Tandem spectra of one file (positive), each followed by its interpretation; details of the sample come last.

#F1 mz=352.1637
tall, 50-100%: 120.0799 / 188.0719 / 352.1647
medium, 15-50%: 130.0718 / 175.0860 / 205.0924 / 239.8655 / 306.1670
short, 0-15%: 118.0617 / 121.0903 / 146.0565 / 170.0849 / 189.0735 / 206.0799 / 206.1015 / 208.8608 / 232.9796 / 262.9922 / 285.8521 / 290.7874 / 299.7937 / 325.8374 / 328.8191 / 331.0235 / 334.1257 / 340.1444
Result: Likely H-phe-trp-oh, NC(Cc1ccccc1)C(=O)NC(Cc1c[nH]c2ccccc12)C(=O)O or a close isomer (C20H21N3O3, [M+H]+). tR 160 s.

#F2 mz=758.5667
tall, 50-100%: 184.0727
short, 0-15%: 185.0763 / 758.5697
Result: Tentatively the lipid PC 34:2 (C42H80NO8P, [M+H]+). (p = 0.54). tR 323 s.
Peak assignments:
- 184.0727: C5H15NO4P+
- 758.5697: C42H81NO8P+ (precursor)

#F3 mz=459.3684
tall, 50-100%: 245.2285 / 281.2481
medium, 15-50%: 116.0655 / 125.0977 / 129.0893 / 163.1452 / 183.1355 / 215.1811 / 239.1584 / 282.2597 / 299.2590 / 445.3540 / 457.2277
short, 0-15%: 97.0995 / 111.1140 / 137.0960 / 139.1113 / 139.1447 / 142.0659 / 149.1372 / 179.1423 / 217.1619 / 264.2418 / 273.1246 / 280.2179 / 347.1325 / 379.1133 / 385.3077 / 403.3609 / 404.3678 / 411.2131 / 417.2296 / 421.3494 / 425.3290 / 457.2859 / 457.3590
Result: Best ion formula, uncertain: C26H51O6+. tR 301 s.

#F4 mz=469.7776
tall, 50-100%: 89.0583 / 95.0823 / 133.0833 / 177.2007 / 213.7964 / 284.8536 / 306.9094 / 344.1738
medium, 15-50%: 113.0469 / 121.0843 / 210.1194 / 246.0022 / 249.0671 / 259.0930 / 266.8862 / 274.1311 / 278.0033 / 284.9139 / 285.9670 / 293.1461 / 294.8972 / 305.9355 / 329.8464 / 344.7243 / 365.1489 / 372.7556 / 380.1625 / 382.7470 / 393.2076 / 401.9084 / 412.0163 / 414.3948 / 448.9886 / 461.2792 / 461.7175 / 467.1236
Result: Small ions: 121.0843 C5H13O3+, 89.0583 C4H9O2+. Possible markers: 89.0583 (polyethylene glycol unit). tR 174 s.

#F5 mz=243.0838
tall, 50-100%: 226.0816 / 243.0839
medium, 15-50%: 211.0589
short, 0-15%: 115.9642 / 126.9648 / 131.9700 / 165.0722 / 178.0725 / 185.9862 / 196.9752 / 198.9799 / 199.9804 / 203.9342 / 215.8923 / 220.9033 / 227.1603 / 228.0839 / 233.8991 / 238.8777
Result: Formula candidates: C15H15OS+ (score 0.15, explains 28%). tR 229 s.

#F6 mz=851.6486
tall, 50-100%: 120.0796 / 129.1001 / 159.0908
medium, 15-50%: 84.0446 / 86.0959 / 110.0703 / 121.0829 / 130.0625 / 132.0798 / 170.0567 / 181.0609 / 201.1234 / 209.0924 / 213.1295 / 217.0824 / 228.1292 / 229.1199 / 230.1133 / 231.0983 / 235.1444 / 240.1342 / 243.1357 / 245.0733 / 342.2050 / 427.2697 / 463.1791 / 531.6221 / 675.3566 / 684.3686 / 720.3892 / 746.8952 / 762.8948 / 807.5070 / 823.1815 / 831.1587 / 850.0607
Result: Small ions: 86.0959 C5H12N+, 84.0446 C4H6NO+. Possible markers: 86.0959 (leucine or isoleucine immonium), 84.0446 (glutamate or glutamine fragment). tR 211 s.

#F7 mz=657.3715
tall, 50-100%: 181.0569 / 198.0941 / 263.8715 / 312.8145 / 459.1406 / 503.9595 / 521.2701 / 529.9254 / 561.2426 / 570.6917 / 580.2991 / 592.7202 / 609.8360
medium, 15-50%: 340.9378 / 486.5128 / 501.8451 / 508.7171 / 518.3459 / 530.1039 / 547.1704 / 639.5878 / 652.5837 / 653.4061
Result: Best ion formula, uncertain: C28H58NaO15+. This ion alone may not settle the call. tR 165 s.

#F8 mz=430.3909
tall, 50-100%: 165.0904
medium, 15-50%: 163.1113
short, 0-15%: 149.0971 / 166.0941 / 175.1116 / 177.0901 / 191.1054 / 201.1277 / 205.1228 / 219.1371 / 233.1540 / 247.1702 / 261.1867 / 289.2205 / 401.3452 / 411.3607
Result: Formula candidates: C25H52NO4+ (score 0.54, explains 75%). Assuming C25H52NO4+: peaks explained: 165.0904 C10H13O2+, 163.1113 C11H15O+, 149.0971 C10H13O+. tR 396 s.

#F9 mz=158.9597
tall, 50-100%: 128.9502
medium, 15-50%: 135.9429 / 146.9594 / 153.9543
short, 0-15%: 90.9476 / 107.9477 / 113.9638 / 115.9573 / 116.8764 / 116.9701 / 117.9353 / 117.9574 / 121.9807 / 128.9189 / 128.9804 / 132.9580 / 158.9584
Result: Likely inorganic or metal-containing ion. (p = 0.80). tR 172 s.

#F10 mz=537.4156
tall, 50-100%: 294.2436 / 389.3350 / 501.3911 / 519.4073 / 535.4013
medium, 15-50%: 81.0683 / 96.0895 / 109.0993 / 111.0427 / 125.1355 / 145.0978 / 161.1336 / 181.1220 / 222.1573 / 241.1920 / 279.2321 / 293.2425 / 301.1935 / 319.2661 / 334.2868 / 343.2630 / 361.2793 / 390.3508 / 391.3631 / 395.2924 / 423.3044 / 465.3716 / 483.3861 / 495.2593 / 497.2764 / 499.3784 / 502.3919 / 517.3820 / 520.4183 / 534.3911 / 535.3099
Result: Losses from the precursor: 2 H2O to 501.3911, 3 H2O to 483.3861. tR 307 s.

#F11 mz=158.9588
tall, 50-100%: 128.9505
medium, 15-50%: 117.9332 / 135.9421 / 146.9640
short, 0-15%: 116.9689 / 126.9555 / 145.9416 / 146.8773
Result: Likely inorganic or metal-containing ion. (p = 0.80). tR 142 s.

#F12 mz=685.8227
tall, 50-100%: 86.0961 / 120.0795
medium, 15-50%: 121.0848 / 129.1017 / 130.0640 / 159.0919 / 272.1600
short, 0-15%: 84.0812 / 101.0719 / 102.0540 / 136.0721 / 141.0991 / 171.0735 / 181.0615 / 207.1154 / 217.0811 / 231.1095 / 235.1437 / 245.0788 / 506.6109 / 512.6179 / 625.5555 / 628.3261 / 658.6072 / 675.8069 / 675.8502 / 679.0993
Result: Small ions: 102.0540 C4H8NO2+, 101.0719 C4H9N2O+, 86.0961 C5H12N+, 84.0812 C5H10N+. Possible markers: 86.0961 (leucine or isoleucine immonium). tR 212 s.

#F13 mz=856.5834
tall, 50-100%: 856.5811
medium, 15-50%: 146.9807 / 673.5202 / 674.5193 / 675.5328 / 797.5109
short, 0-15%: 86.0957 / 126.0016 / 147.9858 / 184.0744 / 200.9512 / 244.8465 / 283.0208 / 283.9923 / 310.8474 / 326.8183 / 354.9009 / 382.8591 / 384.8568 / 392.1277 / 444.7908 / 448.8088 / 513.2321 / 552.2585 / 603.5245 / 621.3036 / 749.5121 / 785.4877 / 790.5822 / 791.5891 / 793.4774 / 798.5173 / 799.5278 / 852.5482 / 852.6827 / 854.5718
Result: Best ion formula, uncertain: C48H84NNaO8P+. (p = 0.56). tR 449 s.
Peak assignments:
- 86.0957: C5H12N+
- 146.9807: C2H5NaO4P+
- 513.2321: C27H39NaO6P+
- 791.5891: C47H84O7P+ (loss of CNNaO)
- 797.5109: C45H75NaO8P+ (loss of C3H9N)
- 799.5278: C45H77NaO8P+ (loss of C3H7N)
- 856.5811: C48H84NNaO8P+ (precursor)

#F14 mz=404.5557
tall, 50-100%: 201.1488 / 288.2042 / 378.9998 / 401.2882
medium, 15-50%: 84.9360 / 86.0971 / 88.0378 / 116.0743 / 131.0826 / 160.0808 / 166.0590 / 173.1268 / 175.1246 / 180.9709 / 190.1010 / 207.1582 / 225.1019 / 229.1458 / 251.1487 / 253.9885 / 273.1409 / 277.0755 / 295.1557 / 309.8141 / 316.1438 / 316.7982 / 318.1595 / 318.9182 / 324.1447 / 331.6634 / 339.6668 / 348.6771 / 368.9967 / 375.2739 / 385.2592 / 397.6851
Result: Small ions: 88.0378 C3H6NO2+, 86.0971 C5H12N+. Possible markers: 86.0971 (leucine or isoleucine immonium). tR 157 s.

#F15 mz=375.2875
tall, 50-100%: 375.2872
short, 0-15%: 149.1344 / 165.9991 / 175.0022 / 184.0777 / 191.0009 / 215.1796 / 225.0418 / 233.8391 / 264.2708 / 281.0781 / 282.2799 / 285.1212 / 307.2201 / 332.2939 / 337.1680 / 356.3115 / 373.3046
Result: Best ion formula, uncertain: C24H39O3+. This ion alone may not settle the call. tR 320 s.

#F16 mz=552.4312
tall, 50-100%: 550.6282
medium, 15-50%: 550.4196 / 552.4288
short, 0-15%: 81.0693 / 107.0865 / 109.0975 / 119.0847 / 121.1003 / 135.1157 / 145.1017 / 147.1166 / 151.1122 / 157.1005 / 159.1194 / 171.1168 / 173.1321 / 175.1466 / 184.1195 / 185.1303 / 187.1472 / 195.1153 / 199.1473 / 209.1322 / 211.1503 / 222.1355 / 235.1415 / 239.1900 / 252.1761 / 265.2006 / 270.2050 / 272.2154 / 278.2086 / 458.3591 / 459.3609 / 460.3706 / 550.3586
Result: Small ions: 173.1321 C13H17+, 147.1166 C11H15+. tR 400 s.

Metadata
Sample origin: Homo sapiens
Instrument: maXis
Dataset: DrugMetabolism
